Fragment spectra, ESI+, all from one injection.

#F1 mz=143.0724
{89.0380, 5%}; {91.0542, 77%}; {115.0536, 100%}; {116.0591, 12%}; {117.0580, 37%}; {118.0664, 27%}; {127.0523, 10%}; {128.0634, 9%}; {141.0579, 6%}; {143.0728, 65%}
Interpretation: Low-mass fragments fit 115.0536 C9H7+, 91.0542 C7H7+, 89.0380 C7H5+. Possible markers: 91.0542 (benzyl or tropylium). Formula: undetermined. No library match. tR 61 s.

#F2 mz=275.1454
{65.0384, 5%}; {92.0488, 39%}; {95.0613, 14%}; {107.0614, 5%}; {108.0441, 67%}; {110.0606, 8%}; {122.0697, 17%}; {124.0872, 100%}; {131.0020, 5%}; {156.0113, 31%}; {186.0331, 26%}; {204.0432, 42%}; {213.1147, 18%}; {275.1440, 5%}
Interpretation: Low-mass fragments fit 92.0488 C6H6N+. Formula: undetermined. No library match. tR 183 s.

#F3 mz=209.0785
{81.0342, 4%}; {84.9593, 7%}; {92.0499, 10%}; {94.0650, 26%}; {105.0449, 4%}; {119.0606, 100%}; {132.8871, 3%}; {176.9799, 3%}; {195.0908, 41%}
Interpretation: Low-mass fragments fit 119.0606 C7H7N2+, 92.0499 C6H6N+. Formula: undetermined. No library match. tR 198 s.

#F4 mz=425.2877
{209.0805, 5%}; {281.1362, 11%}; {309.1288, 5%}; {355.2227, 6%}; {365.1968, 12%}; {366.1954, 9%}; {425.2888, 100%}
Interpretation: Best ion formula, uncertain: C22H42NaO6+. tR 482 s.

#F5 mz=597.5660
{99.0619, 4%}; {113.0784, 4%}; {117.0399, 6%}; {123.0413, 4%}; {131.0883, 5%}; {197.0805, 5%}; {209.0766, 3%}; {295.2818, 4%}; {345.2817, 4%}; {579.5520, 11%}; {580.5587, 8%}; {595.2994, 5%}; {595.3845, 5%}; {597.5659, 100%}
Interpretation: Formula: undetermined. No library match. tR 569 s.

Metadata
Organism or sample type: Homo sapiens
Acquired on: maXis
Preparation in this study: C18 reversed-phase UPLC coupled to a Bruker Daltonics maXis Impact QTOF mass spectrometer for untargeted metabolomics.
Method: C18 RP-UPLC, Bruker maXis Impact
Title: ONR Fecal match - ONR Plasma match
